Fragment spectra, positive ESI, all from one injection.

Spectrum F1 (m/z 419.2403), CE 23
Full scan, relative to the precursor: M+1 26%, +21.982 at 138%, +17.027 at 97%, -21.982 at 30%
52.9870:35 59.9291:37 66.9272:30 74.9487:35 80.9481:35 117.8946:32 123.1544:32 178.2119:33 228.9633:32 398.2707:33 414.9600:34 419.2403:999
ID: Ion formula probably C22H36NaO6+. This ion alone may not settle the call. Observed at 2.5 min.

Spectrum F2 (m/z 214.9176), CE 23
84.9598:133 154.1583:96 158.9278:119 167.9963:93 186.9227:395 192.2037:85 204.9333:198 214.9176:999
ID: Reads as inorganic or metal-containing ion. Observed at 2.6 min.

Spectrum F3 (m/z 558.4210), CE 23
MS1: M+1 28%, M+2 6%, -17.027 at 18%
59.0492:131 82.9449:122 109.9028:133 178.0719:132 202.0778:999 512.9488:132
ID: Ion formula probably C27H60NO10+. A better scan would help confirm this. Observed at 2.6 min.

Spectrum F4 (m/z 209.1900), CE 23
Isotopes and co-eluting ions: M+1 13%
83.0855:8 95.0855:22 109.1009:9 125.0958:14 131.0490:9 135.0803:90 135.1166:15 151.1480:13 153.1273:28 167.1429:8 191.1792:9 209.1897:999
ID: Losses from the precursor: C4H8 to 153.1273. Ion formula C14H25O+; adduct and structure open. Observed at 2.7 min.
Chance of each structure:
- 30% 2,4,7,9-Tetramethyl-5-decyne-4,7-diol, CC(C)CC(C)(O)C#CC(C)(O)CC(C)C as [M+H-H2O]+
- 6% 1,3a,7,7,7a-pentamethyl-3,4,5,6-tetrahydro-1H-inden-2-one, CC1C(=O)CC2(C)CCCC(C)(C)C12C as [M+H]+
- 3% 2-hexyl-4,4-dimethylcyclohex-2-en-1-one, CCCCCCC1=CC(C)(C)CCC1=O as [M+H]+
- 3% 3-hexyl-5,5-dimethylcyclohex-2-en-1-one, CCCCCCC1=CC(=O)CC(C)(C)C1 as [M+H]+
- 58% something else

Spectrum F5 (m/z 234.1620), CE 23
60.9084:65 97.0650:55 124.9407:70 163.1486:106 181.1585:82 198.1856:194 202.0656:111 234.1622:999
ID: Losses from the precursor: HCl to 198.1856. Ion formula probably C12H25ClNO+. A better scan would help confirm this. Observed at 2.5 min.

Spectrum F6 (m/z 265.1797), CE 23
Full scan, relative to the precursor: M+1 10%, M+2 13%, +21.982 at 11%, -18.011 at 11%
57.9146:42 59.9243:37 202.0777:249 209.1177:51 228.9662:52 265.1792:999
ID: Losses from the precursor: C4H8 to 209.1177. Ion formula C16H25O3+; adduct and structure open. A better scan would help confirm this. Observed at 2.6 min.

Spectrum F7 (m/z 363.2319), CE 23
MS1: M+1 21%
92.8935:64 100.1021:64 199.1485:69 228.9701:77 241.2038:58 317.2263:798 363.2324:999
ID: Losses from the precursor: CH2O2 to 317.2263. Ion formula probably C25H31O2+. Observed at 2.6 min.

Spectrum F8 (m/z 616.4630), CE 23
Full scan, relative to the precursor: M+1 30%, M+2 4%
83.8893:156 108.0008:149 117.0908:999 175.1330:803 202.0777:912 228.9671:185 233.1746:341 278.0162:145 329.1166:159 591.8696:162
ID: [M+NH4]+ of C30H62O11; probably PPG (10), CC(O)COC(C)COC(C)COC(C)COC(C)COC(C)COC(C)COC(C)COC(C)COC(C)CO or a near isomer. A better scan would help confirm this. Observed at 2.6 min.
Chance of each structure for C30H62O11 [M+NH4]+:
- 31% PPG (10), CC(O)COC(C)COC(C)COC(C)COC(C)COC(C)COC(C)COC(C)COC(C)COC(C)CO
- 69% something else

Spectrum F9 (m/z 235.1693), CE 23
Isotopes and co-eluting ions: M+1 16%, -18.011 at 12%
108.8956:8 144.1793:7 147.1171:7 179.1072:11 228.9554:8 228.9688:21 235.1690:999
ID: Losses from the precursor: C4H8 to 179.1072. C15H23O2+; most likely C15H22O2 as [M+H]+. No structure assigned. Observed at 2.7 min.

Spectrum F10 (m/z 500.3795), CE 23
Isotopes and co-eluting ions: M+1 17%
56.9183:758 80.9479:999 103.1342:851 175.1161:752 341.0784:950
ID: Ion formula probably C24H54NO9+. A better scan would help confirm this. Some main peaks are unassigned, so the spectrum may be mixed. Observed at 2.7 min.

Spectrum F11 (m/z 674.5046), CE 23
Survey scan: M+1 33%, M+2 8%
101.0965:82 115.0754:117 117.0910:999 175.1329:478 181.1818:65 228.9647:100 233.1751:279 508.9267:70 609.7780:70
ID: [M+NH4]+ of C33H68O12; best candidate, uncertain: PPG (11), CC(O)COC(C)COC(C)COC(C)COC(C)COC(C)COC(C)COC(C)COC(C)COC(C)COC(C)CO. Likely class: Organooxygen compounds. Observed at 2.6 min.
Chance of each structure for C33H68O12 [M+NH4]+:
- 69% PPG (11), CC(O)COC(C)COC(C)COC(C)COC(C)COC(C)COC(C)COC(C)COC(C)COC(C)COC(C)CO
- 31% something else

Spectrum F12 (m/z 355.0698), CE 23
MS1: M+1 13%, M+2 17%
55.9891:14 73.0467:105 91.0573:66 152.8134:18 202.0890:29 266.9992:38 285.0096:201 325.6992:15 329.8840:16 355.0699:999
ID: Reads as siloxane background ion. Observed at 2.5 min.

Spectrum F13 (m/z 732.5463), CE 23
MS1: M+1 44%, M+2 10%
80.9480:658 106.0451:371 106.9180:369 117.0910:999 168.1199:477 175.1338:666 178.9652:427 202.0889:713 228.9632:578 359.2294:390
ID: Ion formula probably C36H78NO13+. A better scan would help confirm this. Some main peaks are unassigned, so the spectrum may be mixed. Observed at 2.5 min.

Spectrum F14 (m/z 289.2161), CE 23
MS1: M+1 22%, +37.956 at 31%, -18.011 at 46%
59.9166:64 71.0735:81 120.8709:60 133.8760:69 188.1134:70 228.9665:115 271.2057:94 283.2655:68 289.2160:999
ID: Losses from the precursor: H2O to 271.2057. Ion formula C19H29O2+; adduct and structure open. A better scan would help confirm this. Observed at 2.6 min.

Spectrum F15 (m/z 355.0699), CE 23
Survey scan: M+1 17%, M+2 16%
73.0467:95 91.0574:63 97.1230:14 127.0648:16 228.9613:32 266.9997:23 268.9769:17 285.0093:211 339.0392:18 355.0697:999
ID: Reads as siloxane background ion. Observed at 2.7 min.

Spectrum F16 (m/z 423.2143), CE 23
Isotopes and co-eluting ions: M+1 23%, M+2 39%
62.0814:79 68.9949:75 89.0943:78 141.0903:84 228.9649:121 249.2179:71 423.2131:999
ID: Ion formula probably C24H32NaO5+. This ion alone may not settle the call. Observed at 2.7 min.

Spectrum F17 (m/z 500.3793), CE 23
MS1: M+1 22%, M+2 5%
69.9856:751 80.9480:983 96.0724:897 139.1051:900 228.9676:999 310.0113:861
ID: Ion formula probably C24H54NO9+. A better scan would help confirm this. Some main peaks are unassigned, so the spectrum may be mixed. Observed at 2.5 min.

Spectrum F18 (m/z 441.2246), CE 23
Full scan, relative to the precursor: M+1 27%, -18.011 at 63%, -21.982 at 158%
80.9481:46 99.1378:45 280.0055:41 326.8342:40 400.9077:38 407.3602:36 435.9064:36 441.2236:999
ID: Ion formula probably C24H34NaO6+. A better scan would help confirm this. Observed at 2.5 min.

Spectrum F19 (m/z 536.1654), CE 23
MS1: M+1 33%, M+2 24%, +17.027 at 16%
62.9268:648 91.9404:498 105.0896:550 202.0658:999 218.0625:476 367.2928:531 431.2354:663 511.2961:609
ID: Reads as siloxane background ion. A better scan would help confirm this. Observed at 2.7 min.

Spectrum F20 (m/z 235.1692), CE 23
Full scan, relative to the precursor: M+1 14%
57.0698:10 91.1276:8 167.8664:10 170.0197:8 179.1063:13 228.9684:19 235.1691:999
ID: Losses from the precursor: C4H8 to 179.1063. Ion formula probably C15H23O2+. Observed at 2.5 min.

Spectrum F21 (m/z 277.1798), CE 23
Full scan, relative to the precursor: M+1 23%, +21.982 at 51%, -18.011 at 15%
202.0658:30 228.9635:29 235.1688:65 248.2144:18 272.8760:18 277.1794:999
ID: Losses from the precursor: C2H2O to 235.1688. Ion formula probably C17H25O3+. Observed at 2.5 min.

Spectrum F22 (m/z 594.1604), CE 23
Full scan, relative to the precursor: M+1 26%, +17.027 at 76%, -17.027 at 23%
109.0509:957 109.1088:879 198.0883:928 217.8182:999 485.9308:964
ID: Ion formula probably C30H28NO12+. A better scan would help confirm this. Some main peaks are unassigned, so the spectrum may be mixed. Observed at 2.5 min.

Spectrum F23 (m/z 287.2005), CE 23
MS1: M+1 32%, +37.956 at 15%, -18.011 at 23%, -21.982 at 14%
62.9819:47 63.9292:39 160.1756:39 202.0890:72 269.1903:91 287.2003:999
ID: Losses from the precursor: H2O to 269.1903. Ion formula probably C19H27O2+. Observed at 2.5 min.

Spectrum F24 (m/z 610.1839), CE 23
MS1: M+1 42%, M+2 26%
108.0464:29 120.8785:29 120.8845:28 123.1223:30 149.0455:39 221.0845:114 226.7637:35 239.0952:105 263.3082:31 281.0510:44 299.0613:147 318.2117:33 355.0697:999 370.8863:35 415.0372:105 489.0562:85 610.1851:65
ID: Reads as siloxane background ion. Observed at 2.6 min.

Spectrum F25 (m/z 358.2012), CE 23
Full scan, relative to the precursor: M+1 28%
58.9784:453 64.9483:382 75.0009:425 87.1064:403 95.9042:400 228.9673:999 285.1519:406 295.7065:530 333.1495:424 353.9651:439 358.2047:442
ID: Ion formula probably C21H28NO4+. Some main peaks are unassigned, so the spectrum may be mixed. Observed at 2.7 min.

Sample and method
Species: Homo sapiens
Acquired on: Thermo Orbitrap Exploris 240
Strain: HFF-hTERT fibroblasts
Treatment: mock infection
Material: cultured fibroblast cells
Time: 48 hours post infection
Run details: sample source: Primary human fibroblast cells (HFF)
Study: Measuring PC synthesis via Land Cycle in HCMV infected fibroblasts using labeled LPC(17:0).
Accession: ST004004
